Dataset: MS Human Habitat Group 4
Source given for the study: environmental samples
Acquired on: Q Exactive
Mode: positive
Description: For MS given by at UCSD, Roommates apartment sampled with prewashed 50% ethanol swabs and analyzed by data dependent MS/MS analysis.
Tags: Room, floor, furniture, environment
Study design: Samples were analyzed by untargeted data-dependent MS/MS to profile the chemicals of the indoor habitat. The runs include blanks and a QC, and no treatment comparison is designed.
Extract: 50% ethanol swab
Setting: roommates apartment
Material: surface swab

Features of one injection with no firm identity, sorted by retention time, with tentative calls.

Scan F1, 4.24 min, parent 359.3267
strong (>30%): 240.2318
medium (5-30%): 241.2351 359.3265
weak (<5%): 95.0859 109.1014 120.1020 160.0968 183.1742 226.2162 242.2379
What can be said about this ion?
[M]+ of C20H43N2O3; probably CCCCCCCCCCCC(=O)NCCC[N+](C)(C)CC(O)CO or a near isomer. Estimated probability 0.74.
Annotated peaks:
240.2318 C15H30NO+
359.3265 C20H43N2O3+ precursor
Chance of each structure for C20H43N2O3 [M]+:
CCCCCCCCCCCC(=O)NCCC[N+](C)(C)CC(O)CO: 0.74
something else: 0.26

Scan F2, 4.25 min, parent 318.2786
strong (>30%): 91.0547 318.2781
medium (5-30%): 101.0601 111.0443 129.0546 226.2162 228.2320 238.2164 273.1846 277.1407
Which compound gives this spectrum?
Likely formula C21H36NO ([M]+, ion C21H36NO+). Estimated probability 0.87.
Annotated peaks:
91.0547 C7H7+
226.2162 C14H28NO+ loss of C7H8
228.2320 C14H30NO+ loss of C7H6
238.2164 C15H28NO+ loss of C6H8
318.2781 C21H36NO+ precursor
Chance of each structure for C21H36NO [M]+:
CC(=O)CCCCCCCCCC[N+](C)(C)Cc1ccccc1 (in silico): 0.21
something else: 0.79

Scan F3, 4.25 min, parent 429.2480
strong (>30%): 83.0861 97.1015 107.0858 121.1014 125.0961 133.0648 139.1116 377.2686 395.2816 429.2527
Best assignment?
The ion is C22H37O8+. A better scan would help confirm this. Estimated probability 0.96.
Annotated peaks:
83.0861 C6H11+
97.1015 C7H13+
107.0858 C8H11+
121.1014 C9H13+
125.0961 C8H13O+
133.0648 C9H9O+
139.1116 C9H15O+
429.2527 C22H37O8+ precursor

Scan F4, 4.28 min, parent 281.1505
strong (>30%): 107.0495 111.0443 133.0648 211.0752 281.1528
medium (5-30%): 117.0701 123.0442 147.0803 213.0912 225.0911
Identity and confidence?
Best ion formula, uncertain: C19H21O2+. Estimated probability 0.71.
Annotated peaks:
107.0495 C7H7O+
111.0443 C6H7O2+
117.0701 C9H9+
123.0442 C7H7O2+
133.0648 C9H9O+
147.0803 C10H11O+
211.0752 C14H11O2+ loss of C5H10
213.0912 C14H13O2+ loss of C5H8
225.0911 C15H13O2+ loss of C4H8
281.1528 C19H21O2+ precursor

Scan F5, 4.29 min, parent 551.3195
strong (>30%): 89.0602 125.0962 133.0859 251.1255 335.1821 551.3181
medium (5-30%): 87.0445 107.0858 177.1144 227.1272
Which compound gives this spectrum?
Low-mass fragments fit 107.0858 C8H11+, 89.0602 C4H9O2+, 87.0445 C4H7O2+. Commonly read as 89.0602 (polyethylene glycol unit), though other structures fit. Formula: undetermined. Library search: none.

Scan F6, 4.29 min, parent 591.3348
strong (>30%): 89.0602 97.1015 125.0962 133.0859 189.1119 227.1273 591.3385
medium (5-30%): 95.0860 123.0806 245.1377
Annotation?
Low-mass fragments fit 125.0962 C8H13O+, 123.0806 C8H11O+, 97.1015 C7H13+, 95.0860 C7H11+, 89.0602 C4H9O2+. Commonly read as 89.0602 (polyethylene glycol unit), though other structures fit. Tentative formulas, best first: C29H51O12+ (score 0.16, explains 96%). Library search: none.

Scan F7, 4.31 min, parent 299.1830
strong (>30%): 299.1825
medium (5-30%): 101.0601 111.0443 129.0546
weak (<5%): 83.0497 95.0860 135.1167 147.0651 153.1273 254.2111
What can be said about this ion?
Low-mass fragments fit 135.1167 C10H15+, 101.0601 C5H9O2+, 95.0860 C7H11+, 83.0497 C5H7O+. Tentative formulas, best first: C14H28NaO5+ (score 0.20, explains 84%). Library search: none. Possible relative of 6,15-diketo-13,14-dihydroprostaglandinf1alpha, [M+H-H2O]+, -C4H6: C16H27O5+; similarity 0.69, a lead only.

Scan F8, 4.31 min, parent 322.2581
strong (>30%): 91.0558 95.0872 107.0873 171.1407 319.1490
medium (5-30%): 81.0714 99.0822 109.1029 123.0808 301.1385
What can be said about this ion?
Best ion formula, uncertain: C16H36NO5+. This spectrum alone may not be enough to confirm it. Much of the strong signal is not assigned to this ion.

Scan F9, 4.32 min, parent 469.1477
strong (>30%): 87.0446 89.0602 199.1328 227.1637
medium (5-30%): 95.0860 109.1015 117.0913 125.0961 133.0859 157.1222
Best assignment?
Tentative formulas, best first: C25H25O9+ (score 0.69, explains 96%); C17H29N2O11S+ (score 0.11, explains 100%). Under C25H25O9+: peaks explained: 157.1222 C9H17O2+, 125.0961 C8H13O+, 117.0913 C6H13O2+, 109.1015 C8H13+, 95.0860 C7H11+, 89.0602 C4H9O2+, 87.0446 C4H7O2+. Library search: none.

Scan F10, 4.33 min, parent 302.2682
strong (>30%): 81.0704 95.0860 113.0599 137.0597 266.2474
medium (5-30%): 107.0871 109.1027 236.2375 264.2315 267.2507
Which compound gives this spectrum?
Likely formula C17H35NO3 ([M+H]+, ion C17H36NO3+). Estimated probability 0.74.
Annotated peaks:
81.0704 C6H9+
95.0860 C7H11+
113.0599 C6H9O2+
236.2375 C16H30N+ loss of CH6O3
266.2474 C17H32NO+ loss of 2 H2O

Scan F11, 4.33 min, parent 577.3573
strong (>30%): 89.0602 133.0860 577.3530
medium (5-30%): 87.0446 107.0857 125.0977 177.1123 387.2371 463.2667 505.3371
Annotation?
Tentative formulas, best first: C29H53O11+ (score 0.66, explains 86%). If right, neutral C29H52O11, [M+H]+. Under C29H53O11+: peaks explained: 505.3371 C26H49O9+, 463.2667 C26H39O7+, 387.2371 C20H35O7+, 107.0857 C8H11+, 89.0602 C4H9O2+, 87.0446 C4H7O2+. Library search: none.

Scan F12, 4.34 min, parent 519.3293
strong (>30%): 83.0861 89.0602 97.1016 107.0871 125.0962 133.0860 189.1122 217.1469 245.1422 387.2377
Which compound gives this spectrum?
Low-mass fragments fit 125.0962 C8H13O+, 97.1016 C7H13+, 89.0602 C4H9O2+, 83.0861 C6H11+. Commonly read as 89.0602 (polyethylene glycol unit), though other structures fit. Formula: undetermined. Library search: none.

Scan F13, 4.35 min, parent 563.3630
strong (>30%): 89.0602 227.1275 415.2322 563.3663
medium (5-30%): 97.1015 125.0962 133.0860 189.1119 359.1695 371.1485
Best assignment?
Low-mass fragments fit 125.0962 C8H13O+, 97.1015 C7H13+, 89.0602 C4H9O2+. Commonly read as 89.0602 (polyethylene glycol unit), though other structures fit. Formula: undetermined. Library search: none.

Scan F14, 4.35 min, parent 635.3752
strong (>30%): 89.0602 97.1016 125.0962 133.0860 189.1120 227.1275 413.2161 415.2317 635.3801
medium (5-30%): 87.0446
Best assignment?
Low-mass fragments fit 125.0962 C8H13O+, 97.1016 C7H13+, 89.0602 C4H9O2+, 87.0446 C4H7O2+. Commonly read as 89.0602 (polyethylene glycol unit), though other structures fit. Tentative formulas, best first: C35H55O10+ (score 0.14, explains 93%). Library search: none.

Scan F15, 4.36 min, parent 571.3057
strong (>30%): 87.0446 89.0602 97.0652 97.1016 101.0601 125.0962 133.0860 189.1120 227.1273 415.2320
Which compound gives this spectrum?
Low-mass fragments fit 125.0962 C8H13O+, 101.0601 C5H9O2+, 97.1016 C7H13+, 97.0652 C6H9O+, 89.0602 C4H9O2+, 87.0446 C4H7O2+. Commonly read as 89.0602 (polyethylene glycol unit), though other structures fit. Formula: undetermined. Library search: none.

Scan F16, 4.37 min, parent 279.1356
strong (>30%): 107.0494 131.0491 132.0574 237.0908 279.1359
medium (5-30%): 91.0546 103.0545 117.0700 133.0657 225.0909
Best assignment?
Low-mass fragments fit 117.0700 C9H9+, 107.0494 C7H7O+, 103.0545 C8H7+, 91.0546 C7H7+. Tentative formulas, best first: C11H23N2O4S+ (score 0.44, explains 93%); C12H24O5P+ (score 0.34, explains 78%). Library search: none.

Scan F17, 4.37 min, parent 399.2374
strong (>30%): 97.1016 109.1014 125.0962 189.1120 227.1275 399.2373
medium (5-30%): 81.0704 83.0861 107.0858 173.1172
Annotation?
Likely formula C21H34O7 ([M+H]+, ion C21H35O7+). Estimated probability 0.73.
Annotated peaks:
81.0704 C6H9+
83.0861 C6H11+
97.1016 C7H13+
107.0858 C8H11+
109.1014 C8H13+
125.0962 C8H13O+
173.1172 C9H17O3+
189.1120 C9H17O4+
227.1275 C12H19O4+
399.2373 C21H35O7+ precursor

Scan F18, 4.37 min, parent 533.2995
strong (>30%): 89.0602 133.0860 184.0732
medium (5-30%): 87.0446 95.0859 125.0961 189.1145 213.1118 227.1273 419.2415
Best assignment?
Low-mass fragments fit 95.0859 C7H11+, 89.0602 C4H9O2+, 87.0446 C4H7O2+. Commonly read as 89.0602 (polyethylene glycol unit), though other structures fit. Formula: undetermined. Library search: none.

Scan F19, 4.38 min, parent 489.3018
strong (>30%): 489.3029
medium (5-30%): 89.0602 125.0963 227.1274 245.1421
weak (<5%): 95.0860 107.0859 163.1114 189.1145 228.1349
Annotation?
Low-mass fragments fit 125.0963 C8H13O+, 107.0859 C8H11+, 95.0860 C7H11+, 89.0602 C4H9O2+. Commonly read as 89.0602 (polyethylene glycol unit), though other structures fit. Formula: undetermined. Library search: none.

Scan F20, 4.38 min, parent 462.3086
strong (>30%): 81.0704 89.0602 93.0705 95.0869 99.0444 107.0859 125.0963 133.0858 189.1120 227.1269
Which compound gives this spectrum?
Low-mass fragments fit 125.0963 C8H13O+, 107.0859 C8H11+, 99.0444 C5H7O2+, 93.0705 C7H9+, 89.0602 C4H9O2+, 81.0704 C6H9+. Commonly read as 89.0602 (polyethylene glycol unit), though other structures fit. Formula: undetermined. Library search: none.

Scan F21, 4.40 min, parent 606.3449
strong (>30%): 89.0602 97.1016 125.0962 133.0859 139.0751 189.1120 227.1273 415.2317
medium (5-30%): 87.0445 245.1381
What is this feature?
Best ion formula, uncertain: C29H52NO12+.
Annotated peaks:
87.0445 C4H7O2+
89.0602 C4H9O2+
97.1016 C7H13+
125.0962 C8H13O+
139.0751 C8H11O2+
189.1120 C9H17O4+
227.1273 C12H19O4+
245.1381 C12H21O5+
415.2317 C21H35O8+

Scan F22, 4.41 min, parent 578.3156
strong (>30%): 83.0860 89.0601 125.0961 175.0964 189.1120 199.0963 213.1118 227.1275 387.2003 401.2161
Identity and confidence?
Best ion formula, uncertain: C27H48NO12+.
Annotated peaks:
83.0860 C6H11+
89.0601 C4H9O2+
125.0961 C8H13O+
175.0964 C8H15O4+
189.1120 C9H17O4+
199.0963 C10H15O4+
213.1118 C11H17O4+
227.1275 C12H19O4+
387.2003 C19H31O8+
401.2161 C20H33O8+

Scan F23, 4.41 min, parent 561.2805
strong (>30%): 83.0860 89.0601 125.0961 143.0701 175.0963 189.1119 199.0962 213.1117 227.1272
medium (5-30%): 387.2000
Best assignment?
Low-mass fragments fit 89.0601 C4H9O2+, 83.0860 C6H11+. Commonly read as 89.0601 (polyethylene glycol unit), though other structures fit. Tentative formulas, best first: C27H46O10P+ (score 0.48, explains 100%); C29H41N2O9+ (score 0.10, explains 96%). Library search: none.

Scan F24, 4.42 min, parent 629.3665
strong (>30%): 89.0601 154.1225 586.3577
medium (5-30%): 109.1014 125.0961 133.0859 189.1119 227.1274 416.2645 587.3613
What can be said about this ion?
Likely formula C31H52N2O11 ([M+H]+, ion C31H53N2O11+). Estimated probability 0.79.
Annotated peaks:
89.0601 C4H9O2+
109.1014 C8H13+
125.0961 C8H13O+
154.1225 C9H16NO+
189.1119 C9H17O4+
227.1274 C12H19O4+
416.2645 C21H38NO7+
586.3577 C30H52NO10+ loss of HNCO

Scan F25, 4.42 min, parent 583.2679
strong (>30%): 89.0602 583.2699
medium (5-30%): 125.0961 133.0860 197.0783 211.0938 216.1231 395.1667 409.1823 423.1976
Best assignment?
Best ion formula, uncertain: C27H44NaO12+.
Annotated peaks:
89.0602 C4H9O2+
125.0961 C8H13O+
197.0783 C8H14NaO4+
211.0938 C9H16NaO4+
395.1667 C18H28NaO8+
409.1823 C19H30NaO8+
423.1976 C20H32NaO8+
583.2699 C27H44NaO12+ precursor

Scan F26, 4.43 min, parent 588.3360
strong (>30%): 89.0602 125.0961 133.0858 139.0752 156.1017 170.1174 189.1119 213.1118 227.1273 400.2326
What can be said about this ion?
Best ion formula, uncertain: C29H50NO11+. Estimated probability 0.59.
Annotated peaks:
89.0602 C4H9O2+
125.0961 C8H13O+
139.0752 C8H11O2+
156.1017 C8H14NO2+
170.1174 C9H16NO2+
189.1119 C9H17O4+
213.1118 C11H17O4+
227.1273 C12H19O4+
400.2326 C20H34NO7+

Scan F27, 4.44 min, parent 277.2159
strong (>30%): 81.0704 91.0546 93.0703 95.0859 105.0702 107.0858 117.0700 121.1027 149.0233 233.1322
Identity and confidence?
Low-mass fragments fit 117.0700 C9H9+, 107.0858 C8H11+, 105.0702 C8H9+, 95.0859 C7H11+, 93.0703 C7H9+, 91.0546 C7H7+, 81.0704 C6H9+. Commonly read as 91.0546 (benzyl or tropylium), though other structures fit. Formula: undetermined. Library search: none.

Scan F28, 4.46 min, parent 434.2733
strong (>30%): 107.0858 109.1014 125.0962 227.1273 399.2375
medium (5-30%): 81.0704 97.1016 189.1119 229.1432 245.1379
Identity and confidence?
Likely formula C21H36O8 ([M+NH4]+, ion C21H40NO8+). Estimated probability 0.97.
Annotated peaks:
81.0704 C6H9+
97.1016 C7H13+
107.0858 C8H11+
109.1014 C8H13+
125.0962 C8H13O+
189.1119 C9H17O4+
227.1273 C12H19O4+
229.1432 C12H21O4+
245.1379 C12H21O5+
399.2375 C21H35O7+ loss of H2O + NH3

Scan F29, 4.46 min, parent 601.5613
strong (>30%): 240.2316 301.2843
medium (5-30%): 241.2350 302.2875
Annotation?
Best ion formula, uncertain: C34H73N4O4+. Estimated probability 0.87.
Annotated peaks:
240.2316 C15H30NO+
301.2843 C17H37N2O2+
Chance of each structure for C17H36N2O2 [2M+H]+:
lauramidopropyl dimethylamine oxide, CCCCCCCCCCCC(=O)NCCC[N+](C)(C)[O-]: 0.30
something else: 0.70

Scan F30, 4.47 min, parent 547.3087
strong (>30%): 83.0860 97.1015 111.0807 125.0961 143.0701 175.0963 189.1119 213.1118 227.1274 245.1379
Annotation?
Best ion formula, uncertain: C27H47O11+.
Annotated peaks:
83.0860 C6H11+
97.1015 C7H13+
111.0807 C7H11O+
125.0961 C8H13O+
143.0701 C7H11O3+
175.0963 C8H15O4+
189.1119 C9H17O4+
213.1118 C11H17O4+
227.1274 C12H19O4+
245.1379 C12H21O5+
